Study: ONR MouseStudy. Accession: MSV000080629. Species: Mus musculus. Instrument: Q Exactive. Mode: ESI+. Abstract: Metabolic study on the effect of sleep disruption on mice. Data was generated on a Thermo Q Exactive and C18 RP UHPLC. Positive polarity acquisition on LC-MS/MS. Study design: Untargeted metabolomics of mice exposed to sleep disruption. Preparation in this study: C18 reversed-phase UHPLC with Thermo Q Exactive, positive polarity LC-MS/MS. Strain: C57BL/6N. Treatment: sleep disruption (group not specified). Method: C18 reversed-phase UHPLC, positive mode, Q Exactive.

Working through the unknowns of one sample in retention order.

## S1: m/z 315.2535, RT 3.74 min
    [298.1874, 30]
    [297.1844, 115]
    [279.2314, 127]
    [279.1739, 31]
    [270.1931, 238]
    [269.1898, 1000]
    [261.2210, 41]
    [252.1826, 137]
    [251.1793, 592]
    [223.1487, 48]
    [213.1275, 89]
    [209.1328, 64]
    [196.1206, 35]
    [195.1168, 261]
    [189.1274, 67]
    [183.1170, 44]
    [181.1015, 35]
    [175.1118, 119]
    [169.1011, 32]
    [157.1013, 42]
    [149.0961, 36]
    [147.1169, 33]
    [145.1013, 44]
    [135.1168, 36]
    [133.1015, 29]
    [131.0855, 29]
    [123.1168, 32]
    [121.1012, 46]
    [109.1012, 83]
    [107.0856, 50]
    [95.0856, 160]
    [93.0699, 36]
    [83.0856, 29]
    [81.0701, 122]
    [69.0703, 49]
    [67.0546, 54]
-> Ion formula probably C18H35O4+. Another ion of the same compound would help confirm this. Much of the strong signal is not assigned to this ion.

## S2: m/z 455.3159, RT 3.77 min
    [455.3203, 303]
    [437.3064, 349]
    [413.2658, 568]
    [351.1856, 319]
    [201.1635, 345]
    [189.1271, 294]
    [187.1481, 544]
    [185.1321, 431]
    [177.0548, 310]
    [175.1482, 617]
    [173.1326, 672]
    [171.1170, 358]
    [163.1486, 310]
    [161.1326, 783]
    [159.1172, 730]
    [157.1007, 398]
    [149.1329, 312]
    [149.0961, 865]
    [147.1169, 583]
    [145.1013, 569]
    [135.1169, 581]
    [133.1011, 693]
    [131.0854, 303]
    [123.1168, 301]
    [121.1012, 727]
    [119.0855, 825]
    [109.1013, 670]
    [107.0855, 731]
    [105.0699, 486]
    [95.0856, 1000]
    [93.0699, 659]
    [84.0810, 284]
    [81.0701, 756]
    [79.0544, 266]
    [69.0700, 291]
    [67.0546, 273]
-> Losses from the precursor: H2O to 437.3064. By mass alone: 173.1326 C13H17+, 171.1170 C13H15+, 163.1486 C12H19+, 161.1326 C12H17+, 159.1172 C12H15+, 157.1007 C12H13+, 149.1329 C11H17+, 147.1169 C11H15+, 145.1013 C11H13+, 135.1169 C10H15+, 131.0854 C10H11+, 123.1168 C9H15+, 119.0855 C9H11+, 109.1013 C8H13+, 107.0855 C8H11+, 105.0699 C8H9+, 95.0856 C7H11+, 93.0699 C7H9+, 84.0810 C5H10N+, 81.0701 C6H9+, 79.0544 C6H7+, 69.0700 C5H9+, 67.0546 C5H7+. No confident formula. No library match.

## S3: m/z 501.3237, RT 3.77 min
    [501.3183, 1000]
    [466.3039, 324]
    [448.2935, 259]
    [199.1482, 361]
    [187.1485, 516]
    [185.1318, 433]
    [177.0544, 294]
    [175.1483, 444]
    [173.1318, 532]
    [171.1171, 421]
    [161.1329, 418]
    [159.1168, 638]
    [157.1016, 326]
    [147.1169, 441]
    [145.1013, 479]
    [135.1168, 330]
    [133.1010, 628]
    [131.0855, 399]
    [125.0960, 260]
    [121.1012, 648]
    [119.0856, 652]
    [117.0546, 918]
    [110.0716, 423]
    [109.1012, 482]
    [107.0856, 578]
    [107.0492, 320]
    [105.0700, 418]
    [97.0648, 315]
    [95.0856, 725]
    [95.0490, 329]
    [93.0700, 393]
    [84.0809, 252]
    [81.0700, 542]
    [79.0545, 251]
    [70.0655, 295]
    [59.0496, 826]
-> By mass alone: 173.1318 C13H17+, 171.1171 C13H15+, 161.1329 C12H17+, 159.1168 C12H15+, 157.1016 C12H13+, 147.1169 C11H15+, 145.1013 C11H13+, 135.1168 C10H15+, 131.0855 C10H11+, 119.0856 C9H11+, 117.0546 C5H9O3+, 109.1012 C8H13+, 107.0856 C8H11+, 105.0700 C8H9+, 95.0856 C7H11+, 93.0700 C7H9+, 84.0809 C5H10N+, 81.0700 C6H9+, 79.0545 C6H7+, 70.0655 C4H8N+, 59.0496 C3H7O+. No confident formula. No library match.

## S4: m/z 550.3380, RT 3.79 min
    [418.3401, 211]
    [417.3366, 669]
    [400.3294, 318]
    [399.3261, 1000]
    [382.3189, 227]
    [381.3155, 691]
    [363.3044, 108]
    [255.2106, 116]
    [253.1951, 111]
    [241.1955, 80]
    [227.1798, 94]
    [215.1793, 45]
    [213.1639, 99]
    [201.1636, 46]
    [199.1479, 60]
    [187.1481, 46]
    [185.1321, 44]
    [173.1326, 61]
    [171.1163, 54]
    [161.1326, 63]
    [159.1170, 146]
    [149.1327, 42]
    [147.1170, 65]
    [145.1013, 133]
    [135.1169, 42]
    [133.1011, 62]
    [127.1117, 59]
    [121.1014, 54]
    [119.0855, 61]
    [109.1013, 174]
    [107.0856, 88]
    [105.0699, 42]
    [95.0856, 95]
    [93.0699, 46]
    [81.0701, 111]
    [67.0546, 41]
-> Ion C27H52NO8S+, likely [M+NH4]+ of C27H48O8S; structure open.

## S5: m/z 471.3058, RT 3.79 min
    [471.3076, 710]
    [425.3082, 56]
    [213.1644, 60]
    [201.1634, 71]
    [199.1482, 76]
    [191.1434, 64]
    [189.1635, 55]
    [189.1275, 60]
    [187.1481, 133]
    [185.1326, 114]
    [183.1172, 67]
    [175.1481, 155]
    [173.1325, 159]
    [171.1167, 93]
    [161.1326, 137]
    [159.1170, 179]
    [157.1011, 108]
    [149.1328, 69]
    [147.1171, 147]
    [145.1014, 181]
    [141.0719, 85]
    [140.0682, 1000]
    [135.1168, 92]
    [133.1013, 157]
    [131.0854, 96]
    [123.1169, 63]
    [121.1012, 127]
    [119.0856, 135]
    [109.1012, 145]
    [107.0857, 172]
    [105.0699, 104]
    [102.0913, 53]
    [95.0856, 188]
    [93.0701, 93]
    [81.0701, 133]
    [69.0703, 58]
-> By mass alone: 173.1325 C13H17+, 171.1167 C13H15+, 161.1326 C12H17+, 159.1170 C12H15+, 157.1011 C12H13+, 149.1328 C11H17+, 147.1171 C11H15+, 145.1014 C11H13+, 135.1168 C10H15+, 131.0854 C10H11+, 123.1169 C9H15+, 119.0856 C9H11+, 109.1012 C8H13+, 107.0857 C8H11+, 105.0699 C8H9+, 95.0856 C7H11+, 93.0701 C7H9+, 81.0701 C6H9+, 69.0703 C5H9+. No confident formula. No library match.

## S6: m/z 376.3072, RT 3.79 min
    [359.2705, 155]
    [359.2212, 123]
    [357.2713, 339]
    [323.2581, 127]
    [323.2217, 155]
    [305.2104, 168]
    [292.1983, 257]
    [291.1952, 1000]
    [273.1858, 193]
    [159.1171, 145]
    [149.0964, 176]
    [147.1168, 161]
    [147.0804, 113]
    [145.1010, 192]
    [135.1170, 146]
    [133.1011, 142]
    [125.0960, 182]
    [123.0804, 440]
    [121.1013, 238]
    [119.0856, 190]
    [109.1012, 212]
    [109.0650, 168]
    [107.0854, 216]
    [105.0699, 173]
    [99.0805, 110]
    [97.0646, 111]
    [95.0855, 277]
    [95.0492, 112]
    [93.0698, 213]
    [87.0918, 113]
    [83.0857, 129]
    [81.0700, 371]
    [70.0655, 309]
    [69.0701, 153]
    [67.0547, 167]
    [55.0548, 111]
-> Ion formula probably C20H42NO5+. This scan alone may not settle the call. Estimated probability 0.71.
Fragment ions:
55.0548: C4H7+
67.0547: C5H7+
69.0701: C5H9+
70.0655: C4H8N+
81.0700: C6H9+
83.0857: C6H11+
93.0698: C7H9+
95.0492: C6H7O+
95.0855: C7H11+
97.0646: C6H9O+
99.0805: C6H11O+
105.0699: C8H9+
107.0854: C8H11+
109.0650: C7H9O+
109.1012: C8H13+
119.0856: C9H11+
123.0804: C8H11O+
125.0960: C8H13O+
135.1170: C10H15+
145.1010: C11H13+
147.0804: C10H11O+
147.1168: C11H15+
149.0964: C10H13O+
159.1171: C12H15+
323.2581: C20H35O3+ (2 H2O + NH3 lost)

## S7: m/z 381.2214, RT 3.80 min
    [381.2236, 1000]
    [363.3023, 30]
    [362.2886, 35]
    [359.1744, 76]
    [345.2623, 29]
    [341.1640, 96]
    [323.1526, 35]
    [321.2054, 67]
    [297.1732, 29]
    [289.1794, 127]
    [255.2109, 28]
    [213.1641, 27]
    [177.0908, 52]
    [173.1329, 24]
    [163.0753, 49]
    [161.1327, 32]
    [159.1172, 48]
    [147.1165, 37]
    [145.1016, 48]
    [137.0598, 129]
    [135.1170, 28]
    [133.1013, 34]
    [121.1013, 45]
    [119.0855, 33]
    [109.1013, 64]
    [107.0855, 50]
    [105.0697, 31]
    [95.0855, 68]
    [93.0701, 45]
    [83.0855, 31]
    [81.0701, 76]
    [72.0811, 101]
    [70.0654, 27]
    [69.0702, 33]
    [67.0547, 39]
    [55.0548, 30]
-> By mass alone: 173.1329 C13H17+, 161.1327 C12H17+, 159.1172 C12H15+, 147.1165 C11H15+, 145.1016 C11H13+, 135.1170 C10H15+, 119.0855 C9H11+, 109.1013 C8H13+, 107.0855 C8H11+, 105.0697 C8H9+, 95.0855 C7H11+, 93.0701 C7H9+, 83.0855 C6H11+, 81.0701 C6H9+, 72.0811 C4H10N+, 70.0654 C4H8N+, 69.0702 C5H9+, 67.0547 C5H7+, 55.0548 C4H7+. No confident formula. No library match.

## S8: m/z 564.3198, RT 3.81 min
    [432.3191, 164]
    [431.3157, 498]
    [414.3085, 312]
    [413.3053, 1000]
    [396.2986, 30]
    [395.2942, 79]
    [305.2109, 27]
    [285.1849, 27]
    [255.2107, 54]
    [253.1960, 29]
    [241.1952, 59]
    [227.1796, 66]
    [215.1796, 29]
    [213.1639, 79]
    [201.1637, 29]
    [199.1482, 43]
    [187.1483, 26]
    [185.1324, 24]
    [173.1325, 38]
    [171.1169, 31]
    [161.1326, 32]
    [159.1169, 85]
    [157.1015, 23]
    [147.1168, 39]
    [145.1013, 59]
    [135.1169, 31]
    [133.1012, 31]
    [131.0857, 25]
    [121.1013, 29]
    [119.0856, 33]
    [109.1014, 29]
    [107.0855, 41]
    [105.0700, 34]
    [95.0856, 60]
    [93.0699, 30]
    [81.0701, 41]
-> Ion C27H50NO9S+, likely [M+NH4]+ of C27H46O9S; structure open.

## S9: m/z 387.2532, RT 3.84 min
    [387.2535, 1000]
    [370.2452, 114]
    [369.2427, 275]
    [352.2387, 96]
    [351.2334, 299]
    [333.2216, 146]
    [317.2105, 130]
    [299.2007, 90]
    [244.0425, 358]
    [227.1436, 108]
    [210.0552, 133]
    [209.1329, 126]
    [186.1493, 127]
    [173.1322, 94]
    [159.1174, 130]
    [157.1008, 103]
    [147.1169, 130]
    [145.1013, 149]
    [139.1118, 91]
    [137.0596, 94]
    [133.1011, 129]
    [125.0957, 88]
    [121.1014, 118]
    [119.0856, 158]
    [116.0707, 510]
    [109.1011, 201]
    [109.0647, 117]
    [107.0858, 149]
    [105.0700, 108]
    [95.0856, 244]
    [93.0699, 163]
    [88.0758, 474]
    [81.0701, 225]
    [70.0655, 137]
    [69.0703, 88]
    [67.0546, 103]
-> Losses from the precursor: H2O to 369.2427, 2 H2O to 351.2334, 3 H2O to 333.2216. By mass alone: 173.1322 C13H17+, 159.1174 C12H15+, 157.1008 C12H13+, 147.1169 C11H15+, 145.1013 C11H13+, 119.0856 C9H11+, 116.0707 C5H10NO2+, 109.1011 C8H13+, 107.0858 C8H11+, 105.0700 C8H9+, 95.0856 C7H11+, 93.0699 C7H9+, 88.0758 C4H10NO+, 81.0701 C6H9+, 70.0655 C4H8N+, 69.0703 C5H9+, 67.0546 C5H7+. No confident formula. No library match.

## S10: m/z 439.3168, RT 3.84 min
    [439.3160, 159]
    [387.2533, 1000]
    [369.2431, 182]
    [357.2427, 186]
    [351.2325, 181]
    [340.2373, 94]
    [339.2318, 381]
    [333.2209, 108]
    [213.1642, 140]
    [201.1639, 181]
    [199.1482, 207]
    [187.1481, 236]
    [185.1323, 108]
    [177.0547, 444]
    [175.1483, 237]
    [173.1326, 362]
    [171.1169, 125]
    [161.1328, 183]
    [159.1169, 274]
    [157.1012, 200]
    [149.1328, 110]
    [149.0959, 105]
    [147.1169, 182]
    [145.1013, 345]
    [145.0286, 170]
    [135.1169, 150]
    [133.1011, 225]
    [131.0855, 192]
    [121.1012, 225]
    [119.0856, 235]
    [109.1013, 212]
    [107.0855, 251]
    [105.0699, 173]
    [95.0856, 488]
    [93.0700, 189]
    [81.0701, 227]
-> Ion formula probably C29H43O3+. Estimated probability 0.59.
Fragment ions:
81.0701: C6H9+
93.0700: C7H9+
95.0856: C7H11+
105.0699: C8H9+
107.0855: C8H11+
109.1013: C8H13+
119.0856: C9H11+
131.0855: C10H11+
135.1169: C10H15+
145.0286: C9H5O2+
145.1013: C11H13+
147.1169: C11H15+
149.0959: C10H13O+
149.1328: C11H17+
157.1012: C12H13+
159.1169: C12H15+
161.1328: C12H17+
171.1169: C13H15+
173.1326: C13H17+
175.1483: C13H19+
177.0547: C10H9O3+
185.1323: C14H17+
187.1481: C14H19+
199.1482: C15H19+
201.1639: C15H21+
213.1642: C16H21+
339.2318: C23H31O2+ (C6H12O lost)
351.2325: C24H31O2+ (C5H12O lost)
357.2427: C23H33O3+ (C6H10 lost)
369.2431: C24H33O3+ (C5H10 lost)
439.3160: C29H43O3+ precursor

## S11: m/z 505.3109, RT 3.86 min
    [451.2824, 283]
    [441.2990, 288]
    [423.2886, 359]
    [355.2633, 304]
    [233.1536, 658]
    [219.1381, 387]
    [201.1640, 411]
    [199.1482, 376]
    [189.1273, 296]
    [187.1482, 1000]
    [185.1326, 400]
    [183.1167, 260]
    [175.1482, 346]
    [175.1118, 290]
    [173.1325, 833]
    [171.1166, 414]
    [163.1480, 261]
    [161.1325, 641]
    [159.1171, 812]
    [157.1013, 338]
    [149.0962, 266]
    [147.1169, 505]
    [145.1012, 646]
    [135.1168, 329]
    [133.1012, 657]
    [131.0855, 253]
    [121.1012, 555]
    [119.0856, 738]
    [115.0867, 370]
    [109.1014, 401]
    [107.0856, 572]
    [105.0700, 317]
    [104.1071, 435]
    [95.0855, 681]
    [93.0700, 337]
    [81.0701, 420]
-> Ion C29H45O7+, likely [M+H]+ of C29H44O7; structure open. Estimated probability 0.86.
Fragment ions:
81.0701: C6H9+
93.0700: C7H9+
95.0855: C7H11+
105.0700: C8H9+
107.0856: C8H11+
109.1014: C8H13+
119.0856: C9H11+
131.0855: C10H11+
135.1168: C10H15+
145.1012: C11H13+
147.1169: C11H15+
149.0962: C10H13O+
157.1013: C12H13+
159.1171: C12H15+
161.1325: C12H17+
163.1480: C12H19+
171.1166: C13H15+
173.1325: C13H17+
175.1118: C12H15O+
175.1482: C13H19+
183.1167: C14H15+
185.1326: C14H17+
187.1482: C14H19+
189.1273: C13H17O+
199.1482: C15H19+
201.1640: C15H21+
219.1381: C14H19O2+
233.1536: C15H21O2+
355.2633: C24H35O2+ (C5H10O5 lost)
423.2886: C28H39O3+ (CH6O4 lost)
441.2990: C28H41O4+ (CH2O2 + H2O lost)
451.2824: C29H39O4+ (3 H2O lost)

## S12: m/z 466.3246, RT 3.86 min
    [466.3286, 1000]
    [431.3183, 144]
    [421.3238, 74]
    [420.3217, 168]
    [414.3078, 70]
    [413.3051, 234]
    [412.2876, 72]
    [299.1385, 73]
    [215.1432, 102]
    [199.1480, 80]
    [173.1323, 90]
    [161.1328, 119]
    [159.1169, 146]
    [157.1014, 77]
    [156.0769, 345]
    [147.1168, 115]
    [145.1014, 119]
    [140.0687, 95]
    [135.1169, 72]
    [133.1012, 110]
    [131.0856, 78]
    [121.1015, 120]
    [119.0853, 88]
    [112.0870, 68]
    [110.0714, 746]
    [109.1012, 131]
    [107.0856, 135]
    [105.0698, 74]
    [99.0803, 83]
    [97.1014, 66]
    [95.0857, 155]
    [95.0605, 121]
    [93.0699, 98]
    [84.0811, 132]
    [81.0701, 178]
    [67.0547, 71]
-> Ion formula probably C25H44N3O5+. Estimated probability 0.53.
Ranked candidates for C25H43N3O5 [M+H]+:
O=C(O)CCCCCCCCCCCCCCCCCC(=O)NC(Cc1cnc[nH]1)C(=O)O (in silico) 0.10
none of these 0.90
Fragment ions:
67.0547: C5H7+
81.0701: C6H9+
84.0811: C5H10N+
93.0699: C7H9+
95.0605: C5H7N2+
95.0857: C7H11+
97.1014: C7H13+
99.0803: C6H11O+
105.0698: C8H9+
107.0856: C8H11+
109.1012: C8H13+
110.0714: C5H8N3+
112.0870: C5H10N3+
119.0853: C9H11+
131.0856: C10H11+
135.1169: C10H15+
145.1014: C11H13+
147.1168: C11H15+
156.0769: C6H10N3O2+
157.1014: C12H13+
159.1169: C12H15+
161.1328: C12H17+
173.1323: C13H17+
199.1480: C15H19+
215.1432: C15H19O+
413.3051: C25H39N3O2+•
420.3217: C24H42N3O3+ (CH2O2 lost)
466.3286: C25H44N3O5+ precursor

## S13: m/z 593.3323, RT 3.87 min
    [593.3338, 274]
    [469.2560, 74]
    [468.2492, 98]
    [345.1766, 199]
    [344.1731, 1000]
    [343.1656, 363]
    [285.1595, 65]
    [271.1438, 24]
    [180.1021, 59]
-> Ion C33H45N4O6+, likely [M+H]+ of C33H44N4O6; structure open. Likely class: Tetrapyrroles and derivatives. Estimated probability 0.74.
Ranked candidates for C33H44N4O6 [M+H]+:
CCC1=C(C)C(Cc2[nH]c(C=C3N=C(CC4NC(=O)C(C)C4CC)C(C)=C3CCC(=O)O)c(CCC(=O)O)c2C)NC1=O (in silico) 0.16
none of these 0.84
Fragment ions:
180.1021: C10H14NO2+
285.1595: C17H21N2O2+
343.1656: C19H23N2O4+
344.1731: C19H24N2O4+•
468.2492: C26H34N3O5+ (C7H11NO lost)
469.2560: C28H37O6+ (C5H8N4 lost)
593.3338: C33H45N4O6+ precursor

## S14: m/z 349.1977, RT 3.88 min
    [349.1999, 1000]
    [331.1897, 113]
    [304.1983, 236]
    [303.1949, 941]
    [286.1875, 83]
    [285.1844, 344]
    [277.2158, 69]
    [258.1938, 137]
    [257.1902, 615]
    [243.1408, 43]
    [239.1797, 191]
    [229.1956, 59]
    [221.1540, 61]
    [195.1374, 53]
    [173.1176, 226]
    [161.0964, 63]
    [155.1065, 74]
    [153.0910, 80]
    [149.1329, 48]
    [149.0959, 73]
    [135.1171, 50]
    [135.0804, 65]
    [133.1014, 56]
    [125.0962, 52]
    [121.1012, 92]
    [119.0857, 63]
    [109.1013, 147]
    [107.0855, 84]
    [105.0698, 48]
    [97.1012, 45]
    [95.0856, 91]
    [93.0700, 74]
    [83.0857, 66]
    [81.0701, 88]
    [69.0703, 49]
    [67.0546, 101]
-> Ion C20H29O5+, likely [M+H]+ of C20H28O5; structure open. Estimated probability 0.87.
Fragment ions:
67.0546: C5H7+
69.0703: C5H9+
81.0701: C6H9+
83.0857: C6H11+
93.0700: C7H9+
95.0856: C7H11+
97.1012: C7H13+
105.0698: C8H9+
107.0855: C8H11+
109.1013: C8H13+
119.0857: C9H11+
125.0962: C8H13O+
135.0804: C9H11O+
135.1171: C10H15+
149.0959: C10H13O+
149.1329: C11H17+
153.0910: C9H13O2+ (C11H16O3 lost)
155.1065: C9H15O2+ (C11H14O3 lost)
161.0964: C11H13O+ (C9H16O4 lost)
173.1176: C9H17O3+ (C11H12O2 lost)
195.1374: C12H19O2+ (C8H10O3 lost)
221.1540: C14H21O2+ (C6H8O3 lost)
229.1956: C17H25+ (C3H4O5 lost)
239.1797: C18H23+ (C2H6O5 lost)
257.1902: C18H25O+ (C2H4O4 lost)
277.2158: C18H29O2+ (C2O3 lost)
285.1844: C19H25O2+ (CH2O2 + H2O lost)
303.1949: C19H27O3+ (CH2O2 lost)
331.1897: C20H27O4+ (H2O lost)
349.1999: C20H29O5+ precursor

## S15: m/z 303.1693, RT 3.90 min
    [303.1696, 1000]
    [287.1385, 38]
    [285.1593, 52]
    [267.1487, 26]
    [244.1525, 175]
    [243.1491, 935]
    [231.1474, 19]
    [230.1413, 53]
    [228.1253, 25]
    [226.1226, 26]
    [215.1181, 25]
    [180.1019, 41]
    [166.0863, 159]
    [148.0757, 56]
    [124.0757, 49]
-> [M+H]+ of C17H22N2O3; a weak lead is CCC1=C(C)C(=O)NC1=Cc1[nH]c(C)c(CCC(=O)O)c1C or something close to it. Estimated probability 0.52.
Ranked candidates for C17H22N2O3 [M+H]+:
CCC1=C(C)C(=O)NC1=Cc1[nH]c(C)c(CCC(=O)O)c1C 0.29
CCC1=C(CC)C(=Cc2[nH]cc(CCC(=O)O)c2C)NC1=O 0.05
CCC1=C(C)C(=O)NC1=Cc1cc(C)c(CCCC(=O)O)[nH]1 0.04
none of these 0.62
Fragment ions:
124.0757: C7H10NO+ (C10H13NO2 lost)
148.0757: C9H10NO+ (C8H13NO2 lost)
166.0863: C9H12NO2+ (C8H11NO lost)
180.1019: C10H14NO2+ (C7H9NO lost)
243.1491: C15H19N2O+ (C2H4O2 lost)
285.1593: C17H21N2O2+ (H2O lost)
287.1385: C16H19N2O3+ (CH4 lost)
303.1696: C17H23N2O3+ precursor

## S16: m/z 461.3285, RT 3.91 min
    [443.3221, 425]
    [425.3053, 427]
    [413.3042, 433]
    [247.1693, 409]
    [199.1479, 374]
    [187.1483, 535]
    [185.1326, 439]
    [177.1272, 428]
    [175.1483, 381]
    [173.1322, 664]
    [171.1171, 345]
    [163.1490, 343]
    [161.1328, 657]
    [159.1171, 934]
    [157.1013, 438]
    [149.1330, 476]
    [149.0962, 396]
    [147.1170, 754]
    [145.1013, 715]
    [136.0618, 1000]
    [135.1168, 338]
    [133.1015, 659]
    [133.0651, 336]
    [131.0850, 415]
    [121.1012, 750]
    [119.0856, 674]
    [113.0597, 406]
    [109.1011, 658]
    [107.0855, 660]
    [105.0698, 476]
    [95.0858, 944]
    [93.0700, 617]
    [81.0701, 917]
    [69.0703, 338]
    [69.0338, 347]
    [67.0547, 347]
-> Ion formula probably C28H45O5+. This scan alone may not settle the call. Estimated probability 0.74.
Fragment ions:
67.0547: C5H7+
69.0338: C4H5O+
69.0703: C5H9+
81.0701: C6H9+
93.0700: C7H9+
95.0858: C7H11+
105.0698: C8H9+
107.0855: C8H11+
109.1011: C8H13+
113.0597: C6H9O2+
119.0856: C9H11+
131.0850: C10H11+
133.0651: C9H9O+
135.1168: C10H15+
145.1013: C11H13+
147.1170: C11H15+
149.0962: C10H13O+
149.1330: C11H17+
157.1013: C12H13+
159.1171: C12H15+
161.1328: C12H17+
163.1490: C12H19+
171.1171: C13H15+
173.1322: C13H17+
175.1483: C13H19+
177.1272: C12H17O+
185.1326: C14H17+
187.1483: C14H19+
199.1479: C15H19+
247.1693: C16H23O2+
413.3042: C27H41O3+ (CH4O2 lost)
425.3053: C28H41O3+ (2 H2O lost)
